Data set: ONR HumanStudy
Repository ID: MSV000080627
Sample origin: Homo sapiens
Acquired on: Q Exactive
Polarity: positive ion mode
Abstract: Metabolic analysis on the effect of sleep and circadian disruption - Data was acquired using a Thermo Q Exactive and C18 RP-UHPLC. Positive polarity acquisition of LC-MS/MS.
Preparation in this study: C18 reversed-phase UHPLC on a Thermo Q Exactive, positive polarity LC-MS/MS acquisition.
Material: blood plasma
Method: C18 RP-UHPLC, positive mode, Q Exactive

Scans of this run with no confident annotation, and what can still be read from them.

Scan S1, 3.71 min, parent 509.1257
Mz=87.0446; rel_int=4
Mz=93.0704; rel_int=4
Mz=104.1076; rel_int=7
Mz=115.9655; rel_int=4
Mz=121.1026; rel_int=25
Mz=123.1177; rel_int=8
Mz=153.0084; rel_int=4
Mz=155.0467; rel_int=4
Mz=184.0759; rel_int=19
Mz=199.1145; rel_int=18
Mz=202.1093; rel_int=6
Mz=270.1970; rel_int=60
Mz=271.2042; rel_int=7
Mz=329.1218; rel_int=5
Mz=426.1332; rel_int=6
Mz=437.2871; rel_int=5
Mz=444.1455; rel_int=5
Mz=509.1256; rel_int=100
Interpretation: Fragments with one fitting formula: 123.1177 C9H15+, 104.1076 C5H14NO+, 93.0704 C7H9+, 87.0446 C4H7O2+.

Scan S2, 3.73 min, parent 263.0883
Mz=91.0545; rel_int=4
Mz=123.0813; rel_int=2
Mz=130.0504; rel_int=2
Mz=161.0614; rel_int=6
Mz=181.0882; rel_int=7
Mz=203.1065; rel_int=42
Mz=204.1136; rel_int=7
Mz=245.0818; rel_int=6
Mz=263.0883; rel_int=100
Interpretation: Best ion formula, uncertain: C12H16NaO5+. The call may need more than this one scan.

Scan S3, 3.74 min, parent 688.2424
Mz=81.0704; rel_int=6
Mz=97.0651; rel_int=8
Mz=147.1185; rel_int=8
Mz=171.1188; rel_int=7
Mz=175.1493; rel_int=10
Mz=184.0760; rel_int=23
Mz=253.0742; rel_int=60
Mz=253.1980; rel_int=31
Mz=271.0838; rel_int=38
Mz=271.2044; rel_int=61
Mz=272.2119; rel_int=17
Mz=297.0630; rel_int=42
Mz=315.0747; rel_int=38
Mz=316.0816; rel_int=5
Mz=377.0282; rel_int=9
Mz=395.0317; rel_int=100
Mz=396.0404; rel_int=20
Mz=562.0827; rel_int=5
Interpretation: Fragments with one fitting formula: 97.0651 C6H9O+, 81.0704 C6H9+.

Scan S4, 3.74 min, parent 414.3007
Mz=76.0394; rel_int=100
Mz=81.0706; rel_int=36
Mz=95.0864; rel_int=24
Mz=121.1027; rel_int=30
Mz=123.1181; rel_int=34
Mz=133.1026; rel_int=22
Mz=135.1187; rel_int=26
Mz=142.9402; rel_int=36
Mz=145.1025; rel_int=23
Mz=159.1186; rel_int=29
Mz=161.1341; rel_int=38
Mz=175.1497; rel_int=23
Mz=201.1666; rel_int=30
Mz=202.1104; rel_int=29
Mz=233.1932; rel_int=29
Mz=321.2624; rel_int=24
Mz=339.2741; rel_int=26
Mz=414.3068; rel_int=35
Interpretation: Ion formula C26H40NO3+; adduct and structure open. This scan alone may not settle the call.

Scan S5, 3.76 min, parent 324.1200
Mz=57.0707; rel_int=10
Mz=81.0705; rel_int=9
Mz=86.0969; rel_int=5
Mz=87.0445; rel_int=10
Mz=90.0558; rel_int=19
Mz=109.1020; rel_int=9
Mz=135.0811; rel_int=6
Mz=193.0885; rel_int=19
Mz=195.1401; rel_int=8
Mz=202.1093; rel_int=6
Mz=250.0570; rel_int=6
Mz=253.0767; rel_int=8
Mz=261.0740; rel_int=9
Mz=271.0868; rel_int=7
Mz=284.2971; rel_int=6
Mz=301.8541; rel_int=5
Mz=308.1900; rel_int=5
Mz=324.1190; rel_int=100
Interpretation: Likely formula C17H19NO4 ([M+Na]+, ion C17H19NNaO4+). Class: Benzodioxoles. This ion alone may not settle the call.
Peaks: m/z 324.1190 precursor | m/z 193.0885 C14H11N+• | m/z 135.0811 C9H11O+ (C8H8NNaO3 lost) | m/z 109.1020 C8H13+ | m/z 90.0558 C3H8NO2+ | m/z 87.0445 C4H7O2+ | m/z 86.0969 C5H12N+ | m/z 81.0705 C6H9+ | m/z 57.0707 C4H9+

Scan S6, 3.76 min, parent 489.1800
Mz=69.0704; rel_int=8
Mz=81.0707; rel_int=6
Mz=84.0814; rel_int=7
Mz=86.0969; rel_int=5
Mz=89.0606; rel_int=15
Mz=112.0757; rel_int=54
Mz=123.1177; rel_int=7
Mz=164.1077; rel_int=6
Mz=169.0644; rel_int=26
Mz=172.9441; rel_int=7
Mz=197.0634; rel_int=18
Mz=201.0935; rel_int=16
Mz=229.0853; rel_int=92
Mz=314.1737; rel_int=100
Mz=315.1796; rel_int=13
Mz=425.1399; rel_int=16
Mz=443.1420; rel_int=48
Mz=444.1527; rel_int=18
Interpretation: Formula candidates: C23H29N4O6S+ (92% of fragment height). Fragments with one fitting formula: 164.1077 C10H14NO+, 123.1177 C9H15+, 89.0606 C4H9O2+, 84.0814 C5H10N+, 81.0707 C6H9+, 69.0704 C5H9+. Often a marker: 89.0606 (polyethylene glycol unit); isomers are possible.

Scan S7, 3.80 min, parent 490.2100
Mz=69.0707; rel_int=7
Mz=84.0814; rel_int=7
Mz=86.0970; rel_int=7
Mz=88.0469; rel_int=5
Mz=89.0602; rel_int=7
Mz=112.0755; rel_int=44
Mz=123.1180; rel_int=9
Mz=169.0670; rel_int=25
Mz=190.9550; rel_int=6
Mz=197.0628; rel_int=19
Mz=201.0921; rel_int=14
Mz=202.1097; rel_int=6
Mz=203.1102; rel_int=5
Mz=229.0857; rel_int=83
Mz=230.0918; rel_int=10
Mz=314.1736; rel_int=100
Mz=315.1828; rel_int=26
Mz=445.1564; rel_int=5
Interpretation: Likely formula C25H31NO9 ([M+H]+, ion C25H32NO9+).
Peaks: m/z 315.1828 C19H25NO3+• | m/z 314.1736 C19H24NO3+ (C6H8O6 lost) | m/z 229.0857 C14H13O3+ | m/z 201.0921 C13H13O2+ | m/z 112.0755 C6H10NO+ | m/z 89.0602 C4H9O2+ | m/z 86.0970 C5H12N+ | m/z 84.0814 C5H10N+ | m/z 69.0707 C5H9+
Possible structures for C25H31NO9 [M+H]+ (probability): 0.15 COc1cc(C=CC=CC=CC(=O)N2CCCCC2)ccc1OC1OC(C(=O)O)C(O)C(O)C1O (in silico) | 0.85 none of these

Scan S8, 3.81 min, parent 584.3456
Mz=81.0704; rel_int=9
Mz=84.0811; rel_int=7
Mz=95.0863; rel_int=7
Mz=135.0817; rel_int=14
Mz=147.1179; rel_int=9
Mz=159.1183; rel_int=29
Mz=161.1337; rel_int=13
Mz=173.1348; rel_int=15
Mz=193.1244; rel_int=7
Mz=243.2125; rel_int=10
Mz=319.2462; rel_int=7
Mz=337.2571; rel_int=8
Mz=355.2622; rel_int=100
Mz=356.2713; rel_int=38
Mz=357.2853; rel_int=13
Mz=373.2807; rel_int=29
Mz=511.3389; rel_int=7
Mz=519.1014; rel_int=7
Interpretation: Best ion formula, uncertain: C30H50NO10+. Class: Steroids and steroid derivatives.
Peaks: m/z 356.2713 C24H36O2+• | m/z 355.2622 C24H35O2+ | m/z 337.2571 C17H37O6+ | m/z 319.2462 C17H35O5+ | m/z 95.0863 C7H11+ | m/z 81.0704 C6H9+
